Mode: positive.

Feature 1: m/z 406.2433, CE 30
HIGH [> 50 %]:
57.0702 [C4H9+] / 71.0852 [C5H11+] / 97.1013 [C7H13+] / 148.2495 / 167.3072 / 226.4949
Annotation: Best ion formula, uncertain: C19H36NO8+. A better scan would help confirm this. The spectrum may be mixed. RT 707 s.

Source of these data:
Organism: Caenorhabditis elegans
Acquired on: Thermo Orbitrap ID-X Tribrid
Genotype: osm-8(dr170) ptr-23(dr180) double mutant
Material: whole worms (day 1 adults)
Time: day 1 adult
Method: positive mode lipidomics, C18
Medium: NGM plates with OP50, 51 mM NaCl
Sample: sample source: C.Elegans tissue
Study: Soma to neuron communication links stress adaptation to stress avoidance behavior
